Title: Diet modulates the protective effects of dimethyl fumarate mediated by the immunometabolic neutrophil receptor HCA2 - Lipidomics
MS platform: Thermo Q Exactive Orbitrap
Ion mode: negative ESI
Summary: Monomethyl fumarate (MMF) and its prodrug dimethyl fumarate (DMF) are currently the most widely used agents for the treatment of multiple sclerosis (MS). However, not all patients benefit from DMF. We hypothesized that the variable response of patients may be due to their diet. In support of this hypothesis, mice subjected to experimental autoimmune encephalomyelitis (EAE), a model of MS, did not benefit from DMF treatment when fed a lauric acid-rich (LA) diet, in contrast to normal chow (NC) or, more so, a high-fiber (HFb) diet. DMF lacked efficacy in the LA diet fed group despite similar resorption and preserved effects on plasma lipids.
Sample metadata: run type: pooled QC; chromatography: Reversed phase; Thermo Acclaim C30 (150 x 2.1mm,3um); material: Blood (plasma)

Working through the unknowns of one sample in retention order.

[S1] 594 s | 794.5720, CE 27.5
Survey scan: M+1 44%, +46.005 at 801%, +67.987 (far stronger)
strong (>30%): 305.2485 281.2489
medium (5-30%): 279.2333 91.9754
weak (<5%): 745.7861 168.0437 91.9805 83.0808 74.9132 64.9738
Likely formula C45H82NO8P ([M-H]-, ion C45H81NO8P-). Likely class: Glycerophospholipids. Confidence 0.98.
Chance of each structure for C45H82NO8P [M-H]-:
PE-NMe2(20:3(5Z,8Z,11Z)/18:1(11Z)), CCCCCCC=CCCCCCCCCCC(=O)OC(COC(=O)CCCC=CCC=CCC=CCCCCCCCC)COP(=O)(O)OCCN(C)C 0.20
PE-NMe2(18:1(11Z)/20:3(8Z,11Z,14Z)), CCCCCC=CCC=CCC=CCCCCCCC(=O)OC(COC(=O)CCCCCCCCCC=CCCCCCC)COP(=O)(O)OCCN(C)C 0.16
not listed 0.64

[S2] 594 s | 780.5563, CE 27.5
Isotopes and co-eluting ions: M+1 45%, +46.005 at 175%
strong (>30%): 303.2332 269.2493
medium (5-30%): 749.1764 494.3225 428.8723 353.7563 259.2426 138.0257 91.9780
Likely formula C44H80NO8P ([M-H]-, ion C44H79NO8P-). Likely class: Glycerophospholipids. Confidence 0.80.
Chance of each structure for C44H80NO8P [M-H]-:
CCCCCC=CCC=CCC=CCC=CCCCC(=O)OC(COC(=O)CCCCCCCCCCCCCCCC)COP(=O)(O)OCCN(C)C (in silico) 0.12
CCCCCC=CCC=CCC=CCC=CCCCC(=O)OCC(COP(=O)(O)OCCN(C)C)OC(=O)CCCCCCCCCCCCCCCC (in silico) 0.04
not listed 0.84

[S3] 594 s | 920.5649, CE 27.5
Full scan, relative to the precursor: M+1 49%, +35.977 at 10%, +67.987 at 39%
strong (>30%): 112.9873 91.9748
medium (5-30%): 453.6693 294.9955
A weak lead: PS 42:7, C48H80NO10P, [M+CH3COO]-. Confidence 0.64.

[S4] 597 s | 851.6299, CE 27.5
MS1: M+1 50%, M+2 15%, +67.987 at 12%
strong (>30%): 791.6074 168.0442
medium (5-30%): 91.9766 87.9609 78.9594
Mass differences fit C2H4O2 to 791.6074. A weak lead: SM 42:5;O2, C47H87N2O6P, [M+HCOO]-. Confidence 0.64.

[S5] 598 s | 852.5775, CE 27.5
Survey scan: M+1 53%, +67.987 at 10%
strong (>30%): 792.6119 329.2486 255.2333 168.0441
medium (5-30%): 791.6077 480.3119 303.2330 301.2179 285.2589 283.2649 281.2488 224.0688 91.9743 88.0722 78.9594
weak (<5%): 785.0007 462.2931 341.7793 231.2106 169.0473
Likely formula C46H82NO8P ([M+HCOO]-, ion C47H83NO10P-). Likely class: Glycerophospholipids. This scan alone may not settle the call. Confidence 0.91.

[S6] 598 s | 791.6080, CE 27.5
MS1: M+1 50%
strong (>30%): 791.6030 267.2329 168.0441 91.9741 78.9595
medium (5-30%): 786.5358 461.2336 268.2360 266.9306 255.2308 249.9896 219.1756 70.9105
A weak lead: SM 41:5;O2, C46H85N2O6P, [M-H]-. This scan alone may not settle the call. Confidence 0.74.

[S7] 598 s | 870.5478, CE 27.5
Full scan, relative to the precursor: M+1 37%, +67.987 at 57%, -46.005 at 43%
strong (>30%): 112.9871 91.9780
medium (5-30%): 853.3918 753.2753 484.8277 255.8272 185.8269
Tentative composition C44H80F3NO10P-. This ion alone may not settle the call. Some main peaks are unassigned, so the spectrum may be mixed.

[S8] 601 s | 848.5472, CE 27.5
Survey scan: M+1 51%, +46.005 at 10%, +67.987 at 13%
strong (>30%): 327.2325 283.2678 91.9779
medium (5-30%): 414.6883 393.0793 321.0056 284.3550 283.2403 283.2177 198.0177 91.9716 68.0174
A weak lead: PC 38:7, C46H78NO8P, [M+HCOO]-. This scan alone may not settle the call. Confidence 0.67.

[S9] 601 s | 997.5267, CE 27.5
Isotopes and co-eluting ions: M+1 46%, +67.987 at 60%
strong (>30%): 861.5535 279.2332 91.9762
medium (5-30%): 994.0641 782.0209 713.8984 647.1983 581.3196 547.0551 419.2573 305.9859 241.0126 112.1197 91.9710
Tentative composition C49H83NaO17P-. This ion alone may not settle the call. Confidence 0.68.

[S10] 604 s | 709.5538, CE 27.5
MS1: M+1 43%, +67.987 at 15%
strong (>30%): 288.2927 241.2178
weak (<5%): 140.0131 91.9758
Candidate ion formulas, none certain: C37H78N2O8P- (100% of fragment height). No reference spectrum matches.

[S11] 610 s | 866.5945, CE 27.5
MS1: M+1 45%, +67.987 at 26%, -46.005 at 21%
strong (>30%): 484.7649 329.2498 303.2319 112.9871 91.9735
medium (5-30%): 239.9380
Composition C48H85NO10P-; not identified further. This scan alone may not settle the call. Some main peaks are unassigned, so the spectrum may be mixed.

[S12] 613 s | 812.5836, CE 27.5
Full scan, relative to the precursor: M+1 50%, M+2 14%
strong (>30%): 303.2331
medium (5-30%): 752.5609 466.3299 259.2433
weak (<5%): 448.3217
A weak lead: PC O-36:4, C44H82NO7P, [M+HCOO]-. Confidence 0.59.

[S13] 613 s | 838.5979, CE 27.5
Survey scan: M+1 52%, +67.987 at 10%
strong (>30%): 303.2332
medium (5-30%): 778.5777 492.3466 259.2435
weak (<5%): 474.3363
Likely formula C46H84NO7P ([M+HCOO]-, ion C47H85NO9P-). Likely class: Glycerophospholipids. Confidence 0.93.

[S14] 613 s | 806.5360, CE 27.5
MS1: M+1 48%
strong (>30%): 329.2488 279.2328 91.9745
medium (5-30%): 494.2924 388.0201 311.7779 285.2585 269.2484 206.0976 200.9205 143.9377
Tentative composition C45H77NO9P-. Confidence 0.61.
Chance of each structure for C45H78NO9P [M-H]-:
CCCCCC=CCC=CCC=CCC=CCC=CCCC(=O)OCC(COP(=O)(O)OCCNC(=O)CCCCC)OC(=O)CCCCCCCCCCC 0.05
CCCCCC=CCC=CCC=CCC=CCC=CCCC(=O)OCC(COP(=O)(O)OCCNC(=O)CCCCCCCCC)OC(=O)CCCCCCC 0.05
CCCCCC=CCC=CCC=CCC=CCC=CCCC(=O)OCC(COP(=O)(O)OCCNC(=O)CCCCCCC)OC(=O)CCCCCCCCC 0.05
not listed 0.85

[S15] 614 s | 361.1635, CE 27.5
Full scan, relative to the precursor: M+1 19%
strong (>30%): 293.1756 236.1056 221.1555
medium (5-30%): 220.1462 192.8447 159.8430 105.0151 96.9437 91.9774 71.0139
Likely formula C17H26O4 ([M-H+HCOONa]-, ion C18H26NaO6-). This ion alone may not settle the call. Confidence 0.89.

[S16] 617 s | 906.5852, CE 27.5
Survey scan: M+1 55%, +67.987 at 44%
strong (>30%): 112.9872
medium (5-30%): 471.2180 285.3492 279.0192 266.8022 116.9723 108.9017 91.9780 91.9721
Tentative composition C48H86NNaO11P-. This ion alone may not settle the call. Confidence 0.71.
